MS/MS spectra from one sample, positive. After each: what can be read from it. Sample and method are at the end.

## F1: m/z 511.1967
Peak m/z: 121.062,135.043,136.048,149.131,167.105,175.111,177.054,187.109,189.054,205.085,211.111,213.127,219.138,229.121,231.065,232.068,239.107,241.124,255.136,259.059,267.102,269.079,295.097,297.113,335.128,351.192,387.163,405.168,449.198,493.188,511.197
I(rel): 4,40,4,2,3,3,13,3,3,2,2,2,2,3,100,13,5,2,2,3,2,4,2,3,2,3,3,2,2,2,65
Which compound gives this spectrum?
Tentative formulas, best first: C23H36NaO9S+ (97% of fragment height). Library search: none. Observed at 287 s.

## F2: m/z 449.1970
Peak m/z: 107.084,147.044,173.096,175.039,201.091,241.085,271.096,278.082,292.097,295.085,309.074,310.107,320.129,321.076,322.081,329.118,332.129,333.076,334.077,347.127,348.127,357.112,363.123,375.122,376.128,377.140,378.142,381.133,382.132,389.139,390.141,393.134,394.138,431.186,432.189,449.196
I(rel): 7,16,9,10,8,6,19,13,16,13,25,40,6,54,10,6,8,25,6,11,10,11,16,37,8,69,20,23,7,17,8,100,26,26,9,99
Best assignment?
Neutral losses: H2O to 431.186, C4H8 to 393.134, C5H8 to 381.133. Low-mass fragments fit 107.084 C8H11+. Tentative formulas, best first: C25H26FN4O3+ (100% of fragment height). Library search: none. Observed at 294 s.

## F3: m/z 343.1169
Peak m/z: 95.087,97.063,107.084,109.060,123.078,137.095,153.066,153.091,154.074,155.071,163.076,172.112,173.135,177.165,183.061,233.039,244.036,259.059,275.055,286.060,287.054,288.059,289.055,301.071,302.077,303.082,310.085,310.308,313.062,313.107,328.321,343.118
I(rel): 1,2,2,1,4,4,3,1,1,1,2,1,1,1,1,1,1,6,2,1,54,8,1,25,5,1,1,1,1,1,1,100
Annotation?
Neutral losses: C4H8 to 287.054. Low-mass fragments fit 137.095 C9H13O+. No confident formula. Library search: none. Observed at 289 s.

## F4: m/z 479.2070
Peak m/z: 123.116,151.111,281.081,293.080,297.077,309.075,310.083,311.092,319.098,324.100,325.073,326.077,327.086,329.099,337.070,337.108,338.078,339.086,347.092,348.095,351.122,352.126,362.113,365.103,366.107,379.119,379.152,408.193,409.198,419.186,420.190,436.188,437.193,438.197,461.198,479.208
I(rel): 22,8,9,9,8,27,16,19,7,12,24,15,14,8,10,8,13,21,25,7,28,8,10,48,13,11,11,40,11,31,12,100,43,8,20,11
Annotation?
Low-mass fragments fit 151.111 C10H15O+, 123.116 C9H15+. Tentative formulas, best first: C29H27N4O3+ (96% of fragment height). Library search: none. Observed at 294 s.

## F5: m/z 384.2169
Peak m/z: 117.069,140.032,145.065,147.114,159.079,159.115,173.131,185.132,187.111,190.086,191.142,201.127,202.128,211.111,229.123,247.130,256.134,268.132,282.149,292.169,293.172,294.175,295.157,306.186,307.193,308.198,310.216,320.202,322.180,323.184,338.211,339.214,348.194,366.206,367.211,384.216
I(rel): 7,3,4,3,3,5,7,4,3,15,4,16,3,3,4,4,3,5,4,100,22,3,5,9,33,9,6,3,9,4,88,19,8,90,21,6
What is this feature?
Neutral losses: CH2O2 to 338.211. Best ion formula, uncertain: C23H30NO4+. Observed at 292 s.

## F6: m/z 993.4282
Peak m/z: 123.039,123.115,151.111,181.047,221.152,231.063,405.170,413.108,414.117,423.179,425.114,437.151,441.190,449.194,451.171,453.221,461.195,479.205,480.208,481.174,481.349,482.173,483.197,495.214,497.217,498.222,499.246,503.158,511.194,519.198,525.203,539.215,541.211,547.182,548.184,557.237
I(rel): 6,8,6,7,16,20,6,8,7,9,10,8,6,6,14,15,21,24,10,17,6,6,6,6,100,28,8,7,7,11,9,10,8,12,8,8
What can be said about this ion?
Possibly a dimer of the ion at 497.217. Low-mass fragments fit 123.115 C9H15+. No confident formula. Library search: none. Observed at 279 s.

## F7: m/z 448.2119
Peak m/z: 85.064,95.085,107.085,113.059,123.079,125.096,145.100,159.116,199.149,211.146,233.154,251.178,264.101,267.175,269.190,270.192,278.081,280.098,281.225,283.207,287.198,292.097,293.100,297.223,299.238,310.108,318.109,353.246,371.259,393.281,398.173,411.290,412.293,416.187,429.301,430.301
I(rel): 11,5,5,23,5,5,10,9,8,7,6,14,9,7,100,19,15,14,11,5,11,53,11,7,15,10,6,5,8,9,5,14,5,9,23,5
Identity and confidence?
Ion formula C27H30NO5+; adduct and structure open. Observed at 291 s.

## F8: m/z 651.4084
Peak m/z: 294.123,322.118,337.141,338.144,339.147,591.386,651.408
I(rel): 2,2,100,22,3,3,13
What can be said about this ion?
Best ion formula, uncertain: C34H60NaO10+. This scan alone may not settle the call. Observed at 283 s.

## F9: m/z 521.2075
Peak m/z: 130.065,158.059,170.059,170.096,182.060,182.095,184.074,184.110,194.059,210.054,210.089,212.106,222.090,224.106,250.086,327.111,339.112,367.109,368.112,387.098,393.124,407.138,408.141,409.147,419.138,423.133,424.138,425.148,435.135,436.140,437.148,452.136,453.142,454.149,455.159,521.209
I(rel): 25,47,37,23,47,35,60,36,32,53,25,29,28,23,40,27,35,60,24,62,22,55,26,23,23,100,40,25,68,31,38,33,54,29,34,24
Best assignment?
Neutral losses: C5H8 to 453.142. Low-mass fragments fit 130.065 C9H8N+. Often a marker: 130.065 (indole methylene); isomers are possible. Tentative formulas, best first: C20H33N4O12+ (95% of fragment height). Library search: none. Observed at 286 s.

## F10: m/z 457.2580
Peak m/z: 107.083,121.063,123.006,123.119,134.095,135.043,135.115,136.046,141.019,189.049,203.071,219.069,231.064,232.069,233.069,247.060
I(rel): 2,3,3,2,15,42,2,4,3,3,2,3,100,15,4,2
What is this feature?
[M+H]+ of C27H36O6; best candidate, uncertain: COc1ccc(-c2cc(O)c(CC=C(C)CCC=C(C)CCC(O)C(C)(C)O)c(=O)o2)cc1. Observed at 272 s.
Chance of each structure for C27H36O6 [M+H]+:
  COc1ccc(-c2cc(O)c(CC=C(C)CCC=C(C)CCC(O)C(C)(C)O)c(=O)o2)cc1 (0.61)
  none of these (0.39)

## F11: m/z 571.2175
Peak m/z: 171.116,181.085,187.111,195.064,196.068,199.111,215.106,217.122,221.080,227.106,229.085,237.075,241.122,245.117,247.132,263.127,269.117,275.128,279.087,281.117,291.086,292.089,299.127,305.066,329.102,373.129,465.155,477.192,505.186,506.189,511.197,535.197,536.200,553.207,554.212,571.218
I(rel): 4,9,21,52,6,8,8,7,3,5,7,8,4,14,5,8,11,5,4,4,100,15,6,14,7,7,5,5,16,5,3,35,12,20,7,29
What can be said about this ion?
Tentative formulas, best first: C27H39O11S+ (100% of fragment height). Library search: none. Observed at 261 s.

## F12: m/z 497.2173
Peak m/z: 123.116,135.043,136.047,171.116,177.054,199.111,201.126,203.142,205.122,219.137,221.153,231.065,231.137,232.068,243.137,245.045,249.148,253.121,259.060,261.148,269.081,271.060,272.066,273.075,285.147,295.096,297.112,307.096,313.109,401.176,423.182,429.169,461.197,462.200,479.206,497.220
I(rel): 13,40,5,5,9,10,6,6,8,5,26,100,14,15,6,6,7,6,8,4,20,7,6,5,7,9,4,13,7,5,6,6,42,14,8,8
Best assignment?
Low-mass fragments fit 123.116 C9H15+. No confident formula. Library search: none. Observed at 279 s.

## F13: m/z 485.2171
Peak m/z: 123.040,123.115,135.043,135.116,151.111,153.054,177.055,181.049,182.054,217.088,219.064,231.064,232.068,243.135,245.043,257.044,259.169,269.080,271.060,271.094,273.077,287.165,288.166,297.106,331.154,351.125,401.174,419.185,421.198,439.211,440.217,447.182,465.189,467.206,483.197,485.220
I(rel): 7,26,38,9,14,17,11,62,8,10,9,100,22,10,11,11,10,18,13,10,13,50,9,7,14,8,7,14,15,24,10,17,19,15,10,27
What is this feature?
Neutral losses: CH2O2 to 439.211, CH2O2 + H2O to 421.198. Likely formula C27H32O8 ([M+H]+, ion C27H33O8+). This scan alone may not settle the call. Observed at 257 s.
Chance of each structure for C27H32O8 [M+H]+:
  Arisugacin O, COc1ccc(-c2cc3c(c(=O)o2)CC2(O)C(C)(CCC4(O)C(C)(C)C(O)CC(=O)C24C)O3)cc1 (0.13)
  Isoterreulactone A, COc1ccc(-c2cc3c(c(=O)o2)CC2(O)C(C)(CCC4(O)C(C)(C)OC(=O)CCC42C)O3)cc1 (0.06)
  COc1ccc(-c2cc3c(c(=O)o2)CC2C(C)(CCC4(O)C(C)(C)OC(=O)C(O)CC24C)O3)cc1 (0.03)
  none of these (0.78)

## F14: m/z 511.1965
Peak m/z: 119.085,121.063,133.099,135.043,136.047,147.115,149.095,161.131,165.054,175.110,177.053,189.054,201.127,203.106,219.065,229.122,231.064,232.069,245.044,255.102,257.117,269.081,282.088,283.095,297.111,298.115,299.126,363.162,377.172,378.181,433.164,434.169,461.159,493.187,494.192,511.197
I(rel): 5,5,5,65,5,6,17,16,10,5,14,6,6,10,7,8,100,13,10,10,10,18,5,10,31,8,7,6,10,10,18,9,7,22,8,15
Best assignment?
Best ion formula, uncertain: C28H31O9+. Observed at 289 s.
Chance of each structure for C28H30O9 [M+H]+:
  Terreulactone A, COc1ccc(-c2cc3c(c(=O)o2)CC2(O)C(C)(CCC45OC(=O)C(OC)(C(=O)C24C)C5(C)C)O3)cc1 (0.39)
  none of these (0.61)

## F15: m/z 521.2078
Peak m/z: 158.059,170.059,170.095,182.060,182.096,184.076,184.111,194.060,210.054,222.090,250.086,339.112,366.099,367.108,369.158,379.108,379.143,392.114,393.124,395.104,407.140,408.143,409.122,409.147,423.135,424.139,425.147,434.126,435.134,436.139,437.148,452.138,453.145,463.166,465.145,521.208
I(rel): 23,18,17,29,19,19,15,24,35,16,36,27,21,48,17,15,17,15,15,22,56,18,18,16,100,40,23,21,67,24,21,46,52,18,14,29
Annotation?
Neutral losses: C5H8 to 453.145. Low-mass fragments fit 170.095 C12H12N+. No confident formula. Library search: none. Observed at 285 s.

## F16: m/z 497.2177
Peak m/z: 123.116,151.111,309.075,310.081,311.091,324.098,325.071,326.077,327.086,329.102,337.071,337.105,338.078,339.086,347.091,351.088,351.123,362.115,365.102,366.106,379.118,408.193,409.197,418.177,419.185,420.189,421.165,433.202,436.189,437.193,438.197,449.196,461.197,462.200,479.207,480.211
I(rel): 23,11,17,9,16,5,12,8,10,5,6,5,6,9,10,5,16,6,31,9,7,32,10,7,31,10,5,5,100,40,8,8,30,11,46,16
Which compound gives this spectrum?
Low-mass fragments fit 151.111 C10H15O+, 123.116 C9H15+. Tentative formulas, best first: C24H34N4NaO4S+ (100% of fragment height); C28H34ClN2O4+ (93% of fragment height). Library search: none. Observed at 294 s.

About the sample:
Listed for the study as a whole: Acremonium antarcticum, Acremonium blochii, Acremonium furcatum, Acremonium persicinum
Instrument: impact HD
Preparation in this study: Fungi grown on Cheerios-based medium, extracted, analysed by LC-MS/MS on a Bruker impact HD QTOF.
Medium: Cheerios-based medium
Method: LC-MS/MS, Bruker impact HD
Study: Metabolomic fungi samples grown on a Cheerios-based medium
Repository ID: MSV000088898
